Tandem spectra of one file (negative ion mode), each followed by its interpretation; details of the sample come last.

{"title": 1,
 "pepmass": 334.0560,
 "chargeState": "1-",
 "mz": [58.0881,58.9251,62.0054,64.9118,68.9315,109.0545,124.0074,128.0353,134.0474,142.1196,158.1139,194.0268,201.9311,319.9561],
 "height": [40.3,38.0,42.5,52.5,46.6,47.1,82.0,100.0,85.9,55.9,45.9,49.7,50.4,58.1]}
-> Tentative composition C11H15ClN5O3S-. The selected precursor is its M+2 isotope peak. Retention time: 515 s.

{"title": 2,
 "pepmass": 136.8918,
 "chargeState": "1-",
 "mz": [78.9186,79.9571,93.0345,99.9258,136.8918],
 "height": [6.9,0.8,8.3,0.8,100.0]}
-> Reads as inorganic or metal-containing ion. This scan alone may not settle the call. Estimated probability 0.78. Retention time: 504 s.

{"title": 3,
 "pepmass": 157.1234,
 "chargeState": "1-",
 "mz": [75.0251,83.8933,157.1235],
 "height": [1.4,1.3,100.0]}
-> Composition C9H17O2-; not identified further. This scan alone may not settle the call. Retention time: 449 s.

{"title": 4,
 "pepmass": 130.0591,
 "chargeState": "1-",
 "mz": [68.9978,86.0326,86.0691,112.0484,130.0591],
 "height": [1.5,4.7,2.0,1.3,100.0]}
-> Composition C6H9O3-; not identified further. The selected precursor is its M+1 isotope peak. Retention time: 488 s.

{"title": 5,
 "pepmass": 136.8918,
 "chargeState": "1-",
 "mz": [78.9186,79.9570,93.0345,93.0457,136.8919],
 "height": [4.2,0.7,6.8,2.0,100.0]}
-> Reads as inorganic or metal-containing ion. This scan alone may not settle the call. Estimated probability 0.78. Retention time: 511 s.

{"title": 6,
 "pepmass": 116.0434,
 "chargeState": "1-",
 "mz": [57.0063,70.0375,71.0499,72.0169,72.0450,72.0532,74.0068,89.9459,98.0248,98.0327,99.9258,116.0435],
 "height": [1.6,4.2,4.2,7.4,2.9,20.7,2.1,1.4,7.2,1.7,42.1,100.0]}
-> Composition C5H7O3-; not identified further. The selected precursor is its M+1 isotope peak. Retention time: 486 s.

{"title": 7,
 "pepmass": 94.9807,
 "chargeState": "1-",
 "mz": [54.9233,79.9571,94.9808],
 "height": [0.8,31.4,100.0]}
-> CH3O3S-; most likely CH4O3S as [M-H]-. No structure assigned. This scan alone may not settle the call. Estimated probability 0.92. Retention time: 467 s.
Ranked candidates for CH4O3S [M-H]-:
  Methanesulfonic acid, CS(=O)(=O)O, p=45%
  methanesulfinoperoxoic acid, CS(=O)OO, p=10%
  C=S(=O)(O)O, p=3%
  other, p=42%

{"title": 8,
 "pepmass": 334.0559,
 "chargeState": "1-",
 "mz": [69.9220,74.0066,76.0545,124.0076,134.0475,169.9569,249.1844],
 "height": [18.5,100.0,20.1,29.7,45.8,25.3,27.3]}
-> Tentatively 5'-methylthioadenosine, CSCC1OC(n2cnc3c(N)ncnc32)C(O)C1O (C11H15N5O3S, [M+Cl]-). The selected precursor is its M+2 isotope peak. Estimated probability 0.59. Retention time: 522 s.

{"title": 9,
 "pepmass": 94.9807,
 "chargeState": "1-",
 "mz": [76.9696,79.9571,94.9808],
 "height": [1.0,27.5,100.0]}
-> [M-H]- of CH4O3S; a weak lead is Methanesulfonic acid, CS(=O)(=O)O or something close to it. Estimated probability 0.51. Retention time: 452 s.
Ranked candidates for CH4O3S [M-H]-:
  Methanesulfonic acid, CS(=O)(=O)O, p=48%
  other, p=52%

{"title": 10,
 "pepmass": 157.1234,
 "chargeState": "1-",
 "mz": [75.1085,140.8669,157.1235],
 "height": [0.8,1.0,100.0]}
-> Composition C9H17O2-; not identified further. This scan alone may not settle the call. Retention time: 456 s.

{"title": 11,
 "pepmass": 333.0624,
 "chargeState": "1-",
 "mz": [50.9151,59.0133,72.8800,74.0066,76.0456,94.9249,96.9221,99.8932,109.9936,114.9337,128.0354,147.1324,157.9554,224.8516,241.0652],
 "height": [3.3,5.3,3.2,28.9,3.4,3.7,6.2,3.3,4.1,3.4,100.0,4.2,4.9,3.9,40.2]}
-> [M+Cl]- of C11H15N5O3S, probably 5'-methylthioadenosine, CSCC1OC(n2cnc3c(N)ncnc32)C(O)C1O. The selected precursor is its M+1 isotope peak. Estimated probability 0.84. The spectrum may be mixed. Retention time: 514 s.

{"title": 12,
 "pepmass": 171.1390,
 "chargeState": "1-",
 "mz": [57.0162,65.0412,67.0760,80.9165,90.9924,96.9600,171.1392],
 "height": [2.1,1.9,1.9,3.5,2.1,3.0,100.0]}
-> Composition C10H19O2-; not identified further. Retention time: 465 s.

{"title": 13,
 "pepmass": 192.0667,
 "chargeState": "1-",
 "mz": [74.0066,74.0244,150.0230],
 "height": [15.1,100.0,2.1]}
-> [M-H]- of C10H11NO3, probably Phenylacetylglycine, O=C(O)CNC(=O)Cc1ccccc1. Estimated probability 0.77. Retention time: 523 s.
Ranked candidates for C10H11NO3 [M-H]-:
  Phenylacetylglycine, O=C(O)CNC(=O)Cc1ccccc1, p=77%
  other, p=23%
Annotated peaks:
  74.0244 = C2H4NO2- glycinate

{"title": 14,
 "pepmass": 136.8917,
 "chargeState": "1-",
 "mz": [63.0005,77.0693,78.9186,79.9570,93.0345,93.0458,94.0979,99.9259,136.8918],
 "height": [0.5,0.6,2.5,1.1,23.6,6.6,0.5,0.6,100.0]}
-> Reads as inorganic or metal-containing ion. This scan alone may not settle the call. Estimated probability 0.78. Retention time: 526 s.

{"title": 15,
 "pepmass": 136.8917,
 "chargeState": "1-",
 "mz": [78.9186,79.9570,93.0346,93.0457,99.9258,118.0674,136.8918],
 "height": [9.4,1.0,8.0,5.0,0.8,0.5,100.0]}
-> Reads as inorganic or metal-containing ion. This scan alone may not settle the call. Estimated probability 0.78. The spectrum may be mixed. Retention time: 518 s.

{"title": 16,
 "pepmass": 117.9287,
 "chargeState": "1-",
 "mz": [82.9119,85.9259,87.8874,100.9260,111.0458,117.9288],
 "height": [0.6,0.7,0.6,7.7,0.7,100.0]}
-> Reads as inorganic or metal-containing ion. Estimated probability 0.65. Retention time: 461 s.

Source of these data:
Organism or sample type: Mus musculus
Acquired on: Thermo Exactive Plus Orbitrap
Preparation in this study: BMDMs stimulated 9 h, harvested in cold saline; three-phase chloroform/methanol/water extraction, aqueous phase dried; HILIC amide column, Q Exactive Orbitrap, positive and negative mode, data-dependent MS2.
Treatment: cystine starvation
Material: bone marrow-derived macrophages
Time: 9 h
Method: HILIC, negative mode
Genotype: wild type
Study: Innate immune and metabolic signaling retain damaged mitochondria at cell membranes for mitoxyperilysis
